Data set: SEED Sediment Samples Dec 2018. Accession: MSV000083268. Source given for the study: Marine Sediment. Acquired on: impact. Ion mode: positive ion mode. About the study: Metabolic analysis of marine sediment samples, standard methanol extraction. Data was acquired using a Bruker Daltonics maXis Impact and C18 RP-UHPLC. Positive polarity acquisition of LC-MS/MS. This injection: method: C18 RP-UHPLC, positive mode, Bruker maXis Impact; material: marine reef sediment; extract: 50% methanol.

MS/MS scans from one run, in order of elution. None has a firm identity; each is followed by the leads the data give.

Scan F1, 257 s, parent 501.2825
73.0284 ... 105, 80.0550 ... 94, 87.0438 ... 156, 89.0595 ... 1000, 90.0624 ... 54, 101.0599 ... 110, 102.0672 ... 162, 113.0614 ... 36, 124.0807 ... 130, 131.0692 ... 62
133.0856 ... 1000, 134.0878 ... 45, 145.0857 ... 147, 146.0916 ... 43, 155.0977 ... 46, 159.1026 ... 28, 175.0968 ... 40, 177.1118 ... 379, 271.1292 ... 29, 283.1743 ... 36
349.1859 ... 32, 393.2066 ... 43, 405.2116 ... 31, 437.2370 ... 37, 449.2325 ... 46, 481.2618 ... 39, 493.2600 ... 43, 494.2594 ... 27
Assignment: Low-mass fragments fit 145.0857 C7H13O3+, 133.0856 C6H13O3+, 101.0599 C5H9O2+, 89.0595 C4H9O2+, 87.0438 C4H7O2+, 73.0284 C3H5O2+. Often a marker: 133.0856 (polyethylene glycol unit), 89.0595 (polyethylene glycol unit); isomers are possible.

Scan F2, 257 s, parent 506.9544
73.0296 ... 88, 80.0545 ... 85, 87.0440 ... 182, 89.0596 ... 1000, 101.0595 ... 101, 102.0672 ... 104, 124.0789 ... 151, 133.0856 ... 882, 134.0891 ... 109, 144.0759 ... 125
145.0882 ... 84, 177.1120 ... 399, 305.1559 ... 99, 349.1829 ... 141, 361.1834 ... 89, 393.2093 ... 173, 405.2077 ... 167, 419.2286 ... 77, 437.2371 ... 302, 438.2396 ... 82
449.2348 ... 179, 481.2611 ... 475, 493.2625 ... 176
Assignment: Low-mass fragments fit 133.0856 C6H13O3+, 101.0595 C5H9O2+, 89.0596 C4H9O2+, 87.0440 C4H7O2+. Often a marker: 133.0856 (polyethylene glycol unit), 89.0596 (polyethylene glycol unit); isomers are possible.

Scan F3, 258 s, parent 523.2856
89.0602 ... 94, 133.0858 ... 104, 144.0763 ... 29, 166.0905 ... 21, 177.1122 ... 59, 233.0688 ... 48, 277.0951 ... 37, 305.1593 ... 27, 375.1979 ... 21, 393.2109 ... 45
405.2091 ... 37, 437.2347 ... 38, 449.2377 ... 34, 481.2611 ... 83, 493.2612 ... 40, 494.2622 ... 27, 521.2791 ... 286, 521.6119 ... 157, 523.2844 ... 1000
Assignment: Low-mass fragments fit 144.0763 C5H10N3O2+, 133.0858 C6H13O3+. Often a marker: 133.0858 (polyethylene glycol unit); isomers are possible.

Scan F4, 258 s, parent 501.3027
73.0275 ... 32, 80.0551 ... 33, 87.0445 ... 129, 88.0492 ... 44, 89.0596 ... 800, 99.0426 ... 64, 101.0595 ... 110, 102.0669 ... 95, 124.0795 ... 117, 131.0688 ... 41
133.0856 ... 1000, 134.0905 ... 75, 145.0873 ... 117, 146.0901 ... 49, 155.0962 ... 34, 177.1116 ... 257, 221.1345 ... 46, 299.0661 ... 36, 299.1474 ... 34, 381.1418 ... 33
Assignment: Low-mass fragments fit 133.0856 C6H13O3+, 101.0595 C5H9O2+, 89.0596 C4H9O2+, 87.0445 C4H7O2+. Often a marker: 133.0856 (polyethylene glycol unit), 89.0596 (polyethylene glycol unit); isomers are possible.

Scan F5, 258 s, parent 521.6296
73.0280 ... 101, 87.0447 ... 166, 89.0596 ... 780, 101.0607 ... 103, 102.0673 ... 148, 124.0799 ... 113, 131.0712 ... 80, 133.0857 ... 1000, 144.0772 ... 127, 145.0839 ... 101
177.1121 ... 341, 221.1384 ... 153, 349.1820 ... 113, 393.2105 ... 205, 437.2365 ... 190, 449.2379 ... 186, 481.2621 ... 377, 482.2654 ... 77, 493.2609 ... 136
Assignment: Low-mass fragments fit 133.0857 C6H13O3+, 89.0596 C4H9O2+, 73.0280 C3H5O2+. Often a marker: 133.0857 (polyethylene glycol unit), 89.0596 (polyethylene glycol unit); isomers are possible.

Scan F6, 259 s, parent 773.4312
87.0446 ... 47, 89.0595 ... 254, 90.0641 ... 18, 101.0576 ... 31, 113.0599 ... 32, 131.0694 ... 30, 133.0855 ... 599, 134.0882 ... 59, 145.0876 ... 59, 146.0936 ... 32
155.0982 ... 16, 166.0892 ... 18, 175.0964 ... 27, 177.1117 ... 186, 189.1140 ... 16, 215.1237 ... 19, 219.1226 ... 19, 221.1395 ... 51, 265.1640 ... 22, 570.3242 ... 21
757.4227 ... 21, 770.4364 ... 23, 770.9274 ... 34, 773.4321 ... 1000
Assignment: Low-mass fragments fit 133.0855 C6H13O3+, 113.0599 C6H9O2+, 89.0595 C4H9O2+. Often a marker: 133.0855 (polyethylene glycol unit), 89.0595 (polyethylene glycol unit); isomers are possible.

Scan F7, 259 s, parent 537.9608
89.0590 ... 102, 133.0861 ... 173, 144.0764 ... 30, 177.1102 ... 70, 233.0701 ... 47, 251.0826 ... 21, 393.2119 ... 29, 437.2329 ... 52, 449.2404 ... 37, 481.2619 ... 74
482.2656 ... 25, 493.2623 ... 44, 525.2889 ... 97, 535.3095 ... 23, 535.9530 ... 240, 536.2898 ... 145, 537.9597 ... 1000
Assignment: Low-mass fragments fit 144.0764 C5H10N3O2+, 133.0861 C6H13O3+. Often a marker: 133.0861 (polyethylene glycol unit); isomers are possible.

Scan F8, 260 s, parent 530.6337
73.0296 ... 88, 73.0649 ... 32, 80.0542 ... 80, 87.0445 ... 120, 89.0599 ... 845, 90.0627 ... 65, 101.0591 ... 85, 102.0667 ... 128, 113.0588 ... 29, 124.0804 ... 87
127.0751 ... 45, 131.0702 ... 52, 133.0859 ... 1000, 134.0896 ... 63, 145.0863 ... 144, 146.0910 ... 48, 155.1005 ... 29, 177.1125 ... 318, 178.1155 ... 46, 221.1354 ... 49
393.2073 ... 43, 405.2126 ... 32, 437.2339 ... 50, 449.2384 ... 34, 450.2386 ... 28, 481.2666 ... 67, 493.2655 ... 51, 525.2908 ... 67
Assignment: Low-mass fragments fit 145.0863 C7H13O3+, 133.0859 C6H13O3+, 131.0702 C6H11O3+, 89.0599 C4H9O2+, 87.0445 C4H7O2+. Often a marker: 133.0859 (polyethylene glycol unit), 89.0599 (polyethylene glycol unit); isomers are possible.

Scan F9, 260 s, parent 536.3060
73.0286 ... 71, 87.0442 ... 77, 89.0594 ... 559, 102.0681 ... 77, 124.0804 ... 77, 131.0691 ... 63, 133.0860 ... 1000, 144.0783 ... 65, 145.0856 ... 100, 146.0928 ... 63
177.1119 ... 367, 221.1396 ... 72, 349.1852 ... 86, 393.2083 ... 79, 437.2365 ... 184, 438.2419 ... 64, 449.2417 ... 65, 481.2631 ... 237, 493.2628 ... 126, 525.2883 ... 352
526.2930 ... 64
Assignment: Formula candidates: C25H46NO11+ (score 0.50, explains 68%). The first would be C25H42O11 as [M+NH4]+. Assuming C25H46NO11+: assigned ions: 493.2628 C23H41O11+, 481.2631 C22H41O11+, 437.2365 C20H37O10+, 349.1852 C16H29O8+, 177.1119 C8H17O4+, 145.0856 C7H13O3+, 133.0860 C6H13O3+, 131.0691 C6H11O3+, 89.0594 C4H9O2+, 87.0442 C4H7O2+, 73.0286 C3H5O2+.

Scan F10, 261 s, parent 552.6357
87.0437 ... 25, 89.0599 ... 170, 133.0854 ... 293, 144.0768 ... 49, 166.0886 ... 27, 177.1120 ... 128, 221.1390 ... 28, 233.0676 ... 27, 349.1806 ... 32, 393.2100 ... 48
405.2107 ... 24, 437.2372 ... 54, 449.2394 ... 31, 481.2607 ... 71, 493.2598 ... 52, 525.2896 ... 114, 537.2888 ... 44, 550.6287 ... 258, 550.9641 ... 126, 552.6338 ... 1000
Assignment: Low-mass fragments fit 144.0768 C5H10N3O2+, 133.0854 C6H13O3+, 89.0599 C4H9O2+, 87.0437 C4H7O2+. Often a marker: 133.0854 (polyethylene glycol unit), 89.0599 (polyethylene glycol unit); isomers are possible.

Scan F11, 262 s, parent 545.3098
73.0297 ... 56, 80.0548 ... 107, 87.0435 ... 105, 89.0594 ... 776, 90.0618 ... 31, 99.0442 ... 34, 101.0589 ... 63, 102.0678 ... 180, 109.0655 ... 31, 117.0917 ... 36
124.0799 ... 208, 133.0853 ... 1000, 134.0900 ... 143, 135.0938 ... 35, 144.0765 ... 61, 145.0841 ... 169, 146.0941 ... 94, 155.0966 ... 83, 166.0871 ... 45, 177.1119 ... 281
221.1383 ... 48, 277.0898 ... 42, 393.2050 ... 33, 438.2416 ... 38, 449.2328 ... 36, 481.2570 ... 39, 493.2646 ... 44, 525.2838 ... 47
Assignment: Low-mass fragments fit 144.0765 C5H10N3O2+, 133.0853 C6H13O3+, 89.0594 C4H9O2+, 87.0435 C4H7O2+. Often a marker: 133.0853 (polyethylene glycol unit), 89.0594 (polyethylene glycol unit); isomers are possible.

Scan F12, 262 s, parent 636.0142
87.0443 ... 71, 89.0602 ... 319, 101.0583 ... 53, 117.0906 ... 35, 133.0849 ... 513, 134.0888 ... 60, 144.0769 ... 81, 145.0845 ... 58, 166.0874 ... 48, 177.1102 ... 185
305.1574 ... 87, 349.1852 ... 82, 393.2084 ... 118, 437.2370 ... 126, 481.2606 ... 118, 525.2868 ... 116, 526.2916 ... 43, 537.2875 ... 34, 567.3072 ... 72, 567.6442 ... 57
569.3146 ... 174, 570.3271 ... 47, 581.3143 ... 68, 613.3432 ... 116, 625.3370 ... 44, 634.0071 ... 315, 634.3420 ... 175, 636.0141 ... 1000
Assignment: Low-mass fragments fit 144.0769 C5H10N3O2+, 117.0906 C6H13O2+, 89.0602 C4H9O2+, 87.0443 C4H7O2+. Often a marker: 89.0602 (polyethylene glycol unit); isomers are possible.

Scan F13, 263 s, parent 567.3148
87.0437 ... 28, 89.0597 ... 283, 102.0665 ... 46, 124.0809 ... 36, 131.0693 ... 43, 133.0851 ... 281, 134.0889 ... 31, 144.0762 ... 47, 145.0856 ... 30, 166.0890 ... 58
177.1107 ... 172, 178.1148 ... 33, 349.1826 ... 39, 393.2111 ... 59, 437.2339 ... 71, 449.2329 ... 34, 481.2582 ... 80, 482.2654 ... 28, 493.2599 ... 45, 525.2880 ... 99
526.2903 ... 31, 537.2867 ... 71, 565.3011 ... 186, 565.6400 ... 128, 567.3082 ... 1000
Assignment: Low-mass fragments fit 145.0856 C7H13O3+, 144.0762 C5H10N3O2+, 89.0597 C4H9O2+, 87.0437 C4H7O2+. Often a marker: 89.0597 (polyethylene glycol unit); isomers are possible.

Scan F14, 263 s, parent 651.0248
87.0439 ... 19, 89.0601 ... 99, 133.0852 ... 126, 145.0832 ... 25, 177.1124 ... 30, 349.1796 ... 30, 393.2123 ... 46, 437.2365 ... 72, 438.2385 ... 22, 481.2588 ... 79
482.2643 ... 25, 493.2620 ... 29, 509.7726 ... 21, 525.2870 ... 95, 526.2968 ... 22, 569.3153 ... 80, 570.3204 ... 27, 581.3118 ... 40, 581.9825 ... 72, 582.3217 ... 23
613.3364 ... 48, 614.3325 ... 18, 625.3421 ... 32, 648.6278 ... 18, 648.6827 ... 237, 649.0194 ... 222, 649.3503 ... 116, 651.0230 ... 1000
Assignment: Low-mass fragments fit 89.0601 C4H9O2+, 87.0439 C4H7O2+. Often a marker: 89.0601 (polyethylene glycol unit); isomers are possible.

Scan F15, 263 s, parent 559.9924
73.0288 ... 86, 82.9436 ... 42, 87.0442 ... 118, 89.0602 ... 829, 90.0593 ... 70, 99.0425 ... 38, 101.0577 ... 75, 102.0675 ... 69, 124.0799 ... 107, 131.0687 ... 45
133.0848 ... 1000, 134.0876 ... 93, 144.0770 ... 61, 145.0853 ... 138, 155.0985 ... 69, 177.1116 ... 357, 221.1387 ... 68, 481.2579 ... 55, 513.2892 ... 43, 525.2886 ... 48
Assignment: Low-mass fragments fit 145.0853 C7H13O3+, 87.0442 C4H7O2+, 73.0288 C3H5O2+.

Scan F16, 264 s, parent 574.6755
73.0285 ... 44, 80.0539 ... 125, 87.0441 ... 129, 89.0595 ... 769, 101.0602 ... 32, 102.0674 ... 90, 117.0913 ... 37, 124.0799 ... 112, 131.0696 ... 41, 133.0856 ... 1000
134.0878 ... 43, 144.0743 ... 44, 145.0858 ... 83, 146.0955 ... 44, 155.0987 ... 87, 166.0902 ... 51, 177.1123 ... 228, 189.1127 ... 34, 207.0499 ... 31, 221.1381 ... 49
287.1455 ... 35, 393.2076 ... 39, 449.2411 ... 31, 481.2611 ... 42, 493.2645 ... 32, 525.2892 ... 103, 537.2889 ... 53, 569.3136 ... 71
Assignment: Low-mass fragments fit 145.0858 C7H13O3+, 133.0856 C6H13O3+, 89.0595 C4H9O2+, 87.0441 C4H7O2+. Often a marker: 133.0856 (polyethylene glycol unit), 89.0595 (polyethylene glycol unit); isomers are possible.

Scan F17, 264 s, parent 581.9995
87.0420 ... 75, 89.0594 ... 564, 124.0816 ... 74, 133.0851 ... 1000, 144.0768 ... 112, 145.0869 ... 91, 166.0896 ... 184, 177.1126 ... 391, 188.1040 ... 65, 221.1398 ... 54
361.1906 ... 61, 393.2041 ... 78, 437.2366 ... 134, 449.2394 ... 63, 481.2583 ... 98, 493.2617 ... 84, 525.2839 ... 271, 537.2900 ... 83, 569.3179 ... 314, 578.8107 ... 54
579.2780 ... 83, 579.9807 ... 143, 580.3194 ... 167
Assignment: Low-mass fragments fit 144.0768 C5H10N3O2+, 89.0594 C4H9O2+. Often a marker: 89.0594 (polyethylene glycol unit); isomers are possible.

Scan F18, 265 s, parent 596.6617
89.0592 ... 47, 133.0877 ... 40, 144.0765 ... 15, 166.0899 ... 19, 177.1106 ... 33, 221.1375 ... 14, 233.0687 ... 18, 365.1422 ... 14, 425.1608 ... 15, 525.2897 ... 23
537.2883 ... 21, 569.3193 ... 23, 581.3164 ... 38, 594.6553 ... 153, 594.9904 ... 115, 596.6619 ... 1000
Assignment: Low-mass fragments fit 144.0765 C5H10N3O2+, 89.0592 C4H9O2+. Often a marker: 89.0592 (polyethylene glycol unit); isomers are possible.

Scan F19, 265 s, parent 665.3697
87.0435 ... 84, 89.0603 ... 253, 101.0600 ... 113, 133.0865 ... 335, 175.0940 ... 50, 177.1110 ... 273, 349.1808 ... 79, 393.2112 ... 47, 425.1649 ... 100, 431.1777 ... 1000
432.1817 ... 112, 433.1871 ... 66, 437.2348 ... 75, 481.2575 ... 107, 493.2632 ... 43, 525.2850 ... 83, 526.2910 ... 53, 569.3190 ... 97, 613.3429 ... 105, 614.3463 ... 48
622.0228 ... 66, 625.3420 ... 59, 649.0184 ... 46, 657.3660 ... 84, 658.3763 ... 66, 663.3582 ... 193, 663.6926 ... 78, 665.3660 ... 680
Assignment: Low-mass fragments fit 101.0600 C5H9O2+, 87.0435 C4H7O2+.
